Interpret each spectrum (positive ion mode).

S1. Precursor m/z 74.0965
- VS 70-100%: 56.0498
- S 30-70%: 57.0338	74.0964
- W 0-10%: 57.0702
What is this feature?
Tentative composition C4H12N+. tR 14 s.

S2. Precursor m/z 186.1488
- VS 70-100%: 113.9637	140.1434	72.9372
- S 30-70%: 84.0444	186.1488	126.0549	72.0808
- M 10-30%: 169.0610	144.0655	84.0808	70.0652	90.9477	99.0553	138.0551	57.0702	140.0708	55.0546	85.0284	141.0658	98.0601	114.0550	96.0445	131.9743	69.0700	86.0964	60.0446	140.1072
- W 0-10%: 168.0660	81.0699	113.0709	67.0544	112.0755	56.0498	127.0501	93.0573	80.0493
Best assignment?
Tentative composition C10H20NO2+. tR 10 s.

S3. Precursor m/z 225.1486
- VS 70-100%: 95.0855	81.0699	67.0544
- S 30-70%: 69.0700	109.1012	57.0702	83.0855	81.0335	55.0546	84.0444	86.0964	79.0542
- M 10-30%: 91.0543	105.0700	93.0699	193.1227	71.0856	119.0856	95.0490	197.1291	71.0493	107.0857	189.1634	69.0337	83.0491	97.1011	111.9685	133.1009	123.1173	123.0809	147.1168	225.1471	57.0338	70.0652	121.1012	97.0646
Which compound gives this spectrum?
Precursor loses CH4O to 193.1227. Small ions: 147.1168 C11H15+, 133.1009 C10H13+, 123.1173 C9H15+, 123.0809 C8H11O+, 121.1012 C9H13+, 119.0856 C9H11+, 109.1012 C8H13+, 107.0857 C8H11+, 105.0700 C8H9+, 97.1011 C7H13+, 97.0646 C6H9O+, 95.0855 C7H11+, 95.0490 C6H7O+, 93.0699 C7H9+, 91.0543 C7H7+, 86.0964 C5H12N+, 83.0855 C6H11+, 83.0491 C5H7O+, 81.0699 C6H9+, 81.0335 C5H5O+, 79.0542 C6H7+, 71.0856 C5H11+, 71.0493 C4H7O+, 69.0700 C5H9+, 69.0337 C4H5O+, 67.0544 C5H7+, 57.0702 C4H9+, 57.0338 C3H5O+, 55.0546 C4H7+. tR 11 s.

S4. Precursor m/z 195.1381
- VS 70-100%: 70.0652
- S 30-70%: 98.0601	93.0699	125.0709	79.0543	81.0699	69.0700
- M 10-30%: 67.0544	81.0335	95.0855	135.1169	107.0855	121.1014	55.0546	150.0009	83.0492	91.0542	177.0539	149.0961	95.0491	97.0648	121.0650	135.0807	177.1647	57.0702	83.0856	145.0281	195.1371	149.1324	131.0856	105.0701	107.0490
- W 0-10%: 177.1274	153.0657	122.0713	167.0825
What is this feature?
Precursor loses CH2O2 to 149.1324, C2H6O to 149.0961, C2H4O2 to 135.1169. Small ions: 149.1324 C11H17+, 149.0961 C10H13O+, 135.1169 C10H15+, 135.0807 C9H11O+, 125.0709 C6H9N2O+, 122.0713 C6H8N3+, 121.1014 C9H13+, 121.0650 C8H9O+, 107.0855 C8H11+, 107.0490 C7H7O+, 105.0701 C8H9+, 97.0648 C6H9O+, 95.0855 C7H11+, 95.0491 C6H7O+, 93.0699 C7H9+, 91.0542 C7H7+, 83.0856 C6H11+, 83.0492 C5H7O+, 81.0699 C6H9+, 81.0335 C5H5O+, 79.0543 C6H7+, 69.0700 C5H9+, 67.0544 C5H7+, 57.0702 C4H9+, 55.0546 C4H7+. tR 10 s.

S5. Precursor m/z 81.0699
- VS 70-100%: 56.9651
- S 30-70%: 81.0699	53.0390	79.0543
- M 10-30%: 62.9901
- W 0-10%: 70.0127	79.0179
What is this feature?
The ion is C6H9+. tR 14 s.

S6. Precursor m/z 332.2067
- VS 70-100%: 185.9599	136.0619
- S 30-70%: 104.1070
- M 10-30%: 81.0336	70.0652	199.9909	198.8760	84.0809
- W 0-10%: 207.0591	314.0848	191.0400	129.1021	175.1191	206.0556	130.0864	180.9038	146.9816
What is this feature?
Tentative composition C16H30NO6+. The call may need more than this one scan. tR 14 s.

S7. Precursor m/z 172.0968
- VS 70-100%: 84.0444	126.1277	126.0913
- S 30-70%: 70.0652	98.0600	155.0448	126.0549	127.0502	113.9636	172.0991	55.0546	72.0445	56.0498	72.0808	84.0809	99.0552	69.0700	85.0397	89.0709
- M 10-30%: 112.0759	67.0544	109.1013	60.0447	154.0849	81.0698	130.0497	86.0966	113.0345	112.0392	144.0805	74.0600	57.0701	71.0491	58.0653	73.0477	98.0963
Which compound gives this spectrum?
Ion C8H14NO3+, likely [M+H]+ of C8H13NO3; structure open. Estimated probability 0.75. tR 10 s.
Assigned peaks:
55.0546 C4H7+ (loss of C4H7NO3)
56.0498 C3H6N+ (loss of C5H8O3)
57.0701 C4H9+ (loss of C4H5NO3)
58.0653 C3H8N+ (loss of C5H6O3)
60.0447 C2H6NO+ (loss of C6H8O2)
67.0544 C5H7+ (loss of C3H7NO3)
69.0700 C5H9+ (loss of C3H5NO3)
70.0652 C4H8N+ (loss of C4H6O3)
71.0491 C4H7O+ (loss of C4H7NO2)
72.0445 C3H6NO+ (loss of C5H8O2)
72.0808 C4H10N+ (loss of C4H4O3)
74.0600 C3H8NO+ (loss of C5H6O2)
81.0698 C6H9+ (loss of C2H5NO3)
84.0444 C4H6NO+ (loss of C4H8O2)
84.0809 C5H10N+ (loss of C3H4O3)
86.0966 C5H12N+ (loss of C3H2O3)
98.0600 C5H8NO+ (loss of C3H6O2)
98.0963 C6H12N+ (loss of C2H2O3)
112.0392 C5H6NO2+ (loss of C3H8O)
112.0759 C6H10NO+ (loss of C2H4O2)
126.0549 C6H8NO2+ (loss of C2H6O)
126.0913 C7H12NO+ (loss of CH2O2)
130.0497 C5H8NO3+ (loss of C3H6)

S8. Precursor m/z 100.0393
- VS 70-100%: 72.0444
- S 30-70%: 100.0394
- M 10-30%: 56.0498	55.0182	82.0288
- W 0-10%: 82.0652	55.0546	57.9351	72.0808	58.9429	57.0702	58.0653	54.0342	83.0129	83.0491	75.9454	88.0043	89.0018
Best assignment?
[M+H]+ of C4H5NO2; best candidate, uncertain: Succinimide, O=C1CCC(=O)N1. Estimated probability 0.56. tR 13 s.
Assigned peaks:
54.0342 C3H4N+ (loss of CH2O2)
55.0182 C3H3O+ (loss of CH3NO)
56.0498 C3H6N+ (loss of CO2)
72.0444 C3H6NO+ (loss of CO)
82.0288 C4H4NO+ (loss of H2O)
83.0129 C4H3O2+ (loss of NH3)
100.0394 precursor
Candidates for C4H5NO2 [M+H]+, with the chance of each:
Succinimide, O=C1CCC(=O)N1, p=56%
5-iminooxolan-2-one, N=C1CCC(=O)O1, p=12%
something else, p=32%

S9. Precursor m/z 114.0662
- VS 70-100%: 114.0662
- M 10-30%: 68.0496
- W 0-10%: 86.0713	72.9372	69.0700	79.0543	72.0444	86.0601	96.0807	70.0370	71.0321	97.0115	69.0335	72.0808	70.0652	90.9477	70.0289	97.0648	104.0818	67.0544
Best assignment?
The ion is C4H8N3O+. tR 10 s.

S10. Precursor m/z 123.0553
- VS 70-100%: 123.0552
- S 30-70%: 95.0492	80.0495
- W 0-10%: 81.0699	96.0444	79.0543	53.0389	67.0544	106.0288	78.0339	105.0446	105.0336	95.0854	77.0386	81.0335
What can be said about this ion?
The ion is C6H7N2O+. tR 13 s.

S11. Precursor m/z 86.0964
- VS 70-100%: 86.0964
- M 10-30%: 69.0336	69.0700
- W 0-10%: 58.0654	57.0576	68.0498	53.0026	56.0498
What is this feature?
The ion is C5H12N+. May be an in-source fragment. Estimated probability 1.00. tR 13 s.
Assigned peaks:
56.0498 C3H6N+ (loss of C2H6)
58.0654 C3H8N+ (loss of C2H4)
69.0700 C5H9+ (loss of NH3)
86.0964 precursor

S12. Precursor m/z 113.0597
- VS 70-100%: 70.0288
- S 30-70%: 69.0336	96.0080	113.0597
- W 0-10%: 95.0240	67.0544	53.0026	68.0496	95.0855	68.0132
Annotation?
Ion C6H9O2+, likely [M+H]+ of C6H8O2; structure open. tR 11 s.

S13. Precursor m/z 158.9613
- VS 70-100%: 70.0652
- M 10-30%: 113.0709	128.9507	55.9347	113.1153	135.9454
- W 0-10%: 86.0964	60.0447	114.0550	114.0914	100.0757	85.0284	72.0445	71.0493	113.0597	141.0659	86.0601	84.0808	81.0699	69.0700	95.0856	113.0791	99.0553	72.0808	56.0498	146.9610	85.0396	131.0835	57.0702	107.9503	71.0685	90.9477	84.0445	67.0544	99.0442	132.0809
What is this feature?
Reads as iron adduct ion (FeC3H5NO3+). This scan alone may not settle the call. Estimated probability 0.95. tR 14 s.

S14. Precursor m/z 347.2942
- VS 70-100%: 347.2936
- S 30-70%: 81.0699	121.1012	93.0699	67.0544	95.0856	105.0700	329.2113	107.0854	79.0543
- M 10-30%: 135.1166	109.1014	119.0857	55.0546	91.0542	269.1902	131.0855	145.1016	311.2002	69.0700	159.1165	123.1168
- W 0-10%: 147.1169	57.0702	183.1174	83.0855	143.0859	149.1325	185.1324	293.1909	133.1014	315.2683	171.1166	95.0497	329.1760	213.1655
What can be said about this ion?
Tentatively the lipid FA 23:4 (C23H38O2, [M+H]+). Estimated probability 0.69. tR 10 s.
Assigned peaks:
55.0546 C4H7+
57.0702 C4H9+
67.0544 C5H7+
69.0700 C5H9+
79.0543 C6H7+
81.0699 C6H9+
83.0855 C6H11+
91.0542 C7H7+
93.0699 C7H9+
95.0497 C6H7O+
95.0856 C7H11+
105.0700 C8H9+
107.0854 C8H11+
109.1014 C8H13+
119.0857 C9H11+
121.1012 C9H13+
123.1168 C9H15+
131.0855 C10H11+
133.1014 C10H13+
135.1166 C10H15+
143.0859 C11H11+
145.1016 C11H13+
147.1169 C11H15+
149.1325 C11H17+ (loss of C12H22O2)
159.1165 C12H15+ (loss of C11H24O2)
171.1166 C13H15+ (loss of C10H24O2)
183.1174 C14H15+ (loss of C9H24O2)
185.1324 C14H17+ (loss of C9H22O2)
315.2683 C22H35O+ (loss of CH4O)
347.2936 precursor

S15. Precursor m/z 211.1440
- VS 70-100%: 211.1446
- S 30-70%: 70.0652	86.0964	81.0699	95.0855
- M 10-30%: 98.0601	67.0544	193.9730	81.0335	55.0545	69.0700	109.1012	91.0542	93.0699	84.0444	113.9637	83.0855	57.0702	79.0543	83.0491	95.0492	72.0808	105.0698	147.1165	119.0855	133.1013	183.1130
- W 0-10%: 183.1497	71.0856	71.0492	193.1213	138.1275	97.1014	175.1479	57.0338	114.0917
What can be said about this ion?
Tentative composition C11H19N2O2+. Estimated probability 0.80. tR 10 s.
Assigned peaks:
55.0545 C4H7+ (loss of C7H12N2O2)
57.0338 C3H5O+ (loss of C8H14N2O)
57.0702 C4H9+ (loss of C7H10N2O2)
67.0544 C5H7+ (loss of C6H12N2O2)
69.0700 C5H9+ (loss of C6H10N2O2)
70.0652 C4H8N+ (loss of C7H11NO2)
71.0492 C4H7O+ (loss of C7H12N2O)
71.0856 C5H11+ (loss of C6H8N2O2)
72.0808 C4H10N+ (loss of C7H9NO2)
79.0543 C6H7+ (loss of C5H12N2O2)
81.0335 C5H5O+ (loss of C6H14N2O)
81.0699 C6H9+ (loss of C5H10N2O2)
83.0491 C5H7O+ (loss of C6H12N2O)
83.0855 C6H11+ (loss of C5H8N2O2)
84.0444 C4H6NO+ (loss of C7H13NO)
86.0964 C5H12N+ (loss of C6H7NO2)
91.0542 C7H7+ (loss of C4H12N2O2)
93.0699 C7H9+ (loss of C4H10N2O2)
95.0492 C6H7O+ (loss of C5H12N2O)
95.0855 C7H11+ (loss of C4H8N2O2)
97.1014 C7H13+ (loss of C4H6N2O2)
98.0601 C5H8NO+ (loss of C6H11NO)
105.0698 C8H9+ (loss of C3H10N2O2)
109.1012 C8H13+ (loss of C3H6N2O2)
114.0917 C6H12NO+ (loss of C5H7NO)
119.0855 C9H11+ (loss of C2H8N2O2)
133.1013 C10H13+ (loss of CH6N2O2)
138.1275 C9H16N+ (loss of C2H3NO2)
183.1130 C9H15N2O2+ (loss of C2H4)
183.1497 C10H19N2O+ (loss of CO)
211.1446 precursor

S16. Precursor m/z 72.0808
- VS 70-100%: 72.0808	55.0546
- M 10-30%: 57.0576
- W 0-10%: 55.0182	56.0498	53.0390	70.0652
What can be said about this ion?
The ion is C4H10N+. May be an in-source fragment. Estimated probability 1.00. tR 13 s.
Assigned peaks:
55.0546 C4H7+ (loss of NH3)
56.0498 C3H6N+ (loss of CH4)
72.0808 precursor

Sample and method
Sample origin: Mus musculus
Acquired on: Q Exactive
Health: Chagas disease
Method: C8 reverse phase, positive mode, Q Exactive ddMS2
Material: small intestine tissue
Setting: jejunum
Distance from anus: 35 cm
Treatment: Trypanosoma cruzi infection
Time: 89 days post infection
Project: Mice GIMap Small-Intestine Positive
Accession: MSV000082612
